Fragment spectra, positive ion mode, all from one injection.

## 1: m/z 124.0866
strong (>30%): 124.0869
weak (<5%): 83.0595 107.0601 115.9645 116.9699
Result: The ion is C6H10N3+. tR 8.1 min.

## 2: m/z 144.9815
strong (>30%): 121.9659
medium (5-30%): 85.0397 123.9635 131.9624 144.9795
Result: Likely inorganic or metal-containing ion. Estimated probability 0.80. tR 9.0 min.

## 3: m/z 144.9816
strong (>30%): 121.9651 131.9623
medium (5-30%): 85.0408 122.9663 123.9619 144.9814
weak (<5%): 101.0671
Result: Likely inorganic or metal-containing ion. Estimated probability 0.80. tR 8.5 min.

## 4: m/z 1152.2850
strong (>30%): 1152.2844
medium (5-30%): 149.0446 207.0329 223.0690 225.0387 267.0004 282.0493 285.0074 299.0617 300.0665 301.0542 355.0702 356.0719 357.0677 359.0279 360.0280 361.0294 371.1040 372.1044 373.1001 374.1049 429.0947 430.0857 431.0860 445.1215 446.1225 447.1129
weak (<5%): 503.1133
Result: Likely siloxane background ion. Estimated probability 0.95. tR 9.2 min.

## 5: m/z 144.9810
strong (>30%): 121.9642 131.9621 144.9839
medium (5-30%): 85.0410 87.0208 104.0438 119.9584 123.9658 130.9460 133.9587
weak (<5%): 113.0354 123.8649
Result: Likely inorganic or metal-containing ion. Estimated probability 0.80. tR 8.5 min.

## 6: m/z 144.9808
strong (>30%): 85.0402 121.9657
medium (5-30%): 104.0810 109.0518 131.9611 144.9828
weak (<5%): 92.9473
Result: No formula scored well. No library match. tR 8.0 min.

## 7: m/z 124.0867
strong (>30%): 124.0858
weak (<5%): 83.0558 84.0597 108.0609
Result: Likely formula C6H9N3 ([M+H]+, ion C6H10N3+). tR 8.1 min.

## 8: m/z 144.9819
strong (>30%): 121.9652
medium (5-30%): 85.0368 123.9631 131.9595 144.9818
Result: Likely inorganic or metal-containing ion. Estimated probability 0.80. tR 9.0 min.

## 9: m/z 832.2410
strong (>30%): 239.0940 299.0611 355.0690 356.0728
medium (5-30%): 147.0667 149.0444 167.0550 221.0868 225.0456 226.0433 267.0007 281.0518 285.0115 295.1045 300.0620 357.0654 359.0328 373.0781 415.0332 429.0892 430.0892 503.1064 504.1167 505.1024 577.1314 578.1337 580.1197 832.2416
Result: Likely siloxane background ion. Estimated probability 0.95. tR 9.0 min.

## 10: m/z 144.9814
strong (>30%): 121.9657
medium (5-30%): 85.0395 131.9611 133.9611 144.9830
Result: Likely inorganic or metal-containing ion. Estimated probability 0.80. tR 9.0 min.

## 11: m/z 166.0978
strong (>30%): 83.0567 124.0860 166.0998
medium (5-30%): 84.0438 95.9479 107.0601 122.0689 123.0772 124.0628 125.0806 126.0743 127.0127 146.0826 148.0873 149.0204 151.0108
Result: Neutral losses: H2O to 148.0873, C2H2O to 124.0860. Small ions: 84.0438 C4H6NO+. Possible markers: 84.0438 (glutamate or glutamine fragment). No formula scored well. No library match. tR 9.1 min.

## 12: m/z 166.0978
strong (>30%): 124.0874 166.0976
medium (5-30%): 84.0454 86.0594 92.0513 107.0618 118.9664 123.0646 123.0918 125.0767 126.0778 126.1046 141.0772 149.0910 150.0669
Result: Best ion formula, uncertain: C8H12N3O+. This scan alone may not settle the call. tR 9.2 min.

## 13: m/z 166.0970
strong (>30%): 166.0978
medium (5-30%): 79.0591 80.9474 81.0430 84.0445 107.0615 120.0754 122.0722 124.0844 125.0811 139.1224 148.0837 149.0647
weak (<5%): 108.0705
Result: The ion is C8H12N3O+. This scan alone may not settle the call. tR 9.2 min.

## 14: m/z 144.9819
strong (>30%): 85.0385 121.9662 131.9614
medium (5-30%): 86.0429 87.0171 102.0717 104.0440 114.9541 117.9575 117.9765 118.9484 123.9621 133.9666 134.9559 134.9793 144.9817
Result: Best ion formula, uncertain: C5H2N2NaS+. Some main peaks are unassigned, so the spectrum may be mixed. tR 8.4 min.

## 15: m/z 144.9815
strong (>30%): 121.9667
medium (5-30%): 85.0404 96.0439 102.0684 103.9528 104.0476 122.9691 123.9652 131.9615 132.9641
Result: Likely inorganic or metal-containing ion. Estimated probability 0.80. tR 8.5 min.

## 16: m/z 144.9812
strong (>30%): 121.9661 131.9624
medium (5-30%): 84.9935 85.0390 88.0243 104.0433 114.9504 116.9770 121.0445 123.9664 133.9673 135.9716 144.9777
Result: Likely inorganic or metal-containing ion. Estimated probability 0.80. tR 8.4 min.

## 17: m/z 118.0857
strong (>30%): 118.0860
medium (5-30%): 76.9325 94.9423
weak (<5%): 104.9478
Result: Best ion formula, uncertain: C5H12NO2+. This scan alone may not settle the call. tR 8.8 min.

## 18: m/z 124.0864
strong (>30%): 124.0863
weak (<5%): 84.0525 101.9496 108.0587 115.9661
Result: Best ion formula, uncertain: C6H10N3+. tR 8.2 min.

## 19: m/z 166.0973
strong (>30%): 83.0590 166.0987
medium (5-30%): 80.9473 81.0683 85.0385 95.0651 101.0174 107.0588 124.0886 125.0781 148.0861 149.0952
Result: Neutral losses: H2O to 148.0861. Small ions: 85.0385 C3H5N2O+. No formula scored well. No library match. tR 9.1 min.

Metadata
Organism listed for the study: Homo sapiens
Instrument: maXis
Medium: tryptic soy broth
Strain: Peptoniphilus lacrimalis UPII 315-B
Setting: anaerobic
Method: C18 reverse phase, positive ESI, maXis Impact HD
Extract: SPE, 100% methanol elution
Material: culture supernatant
Dataset: HMP cultures full set
Keywords: bacteria, cultures, gut
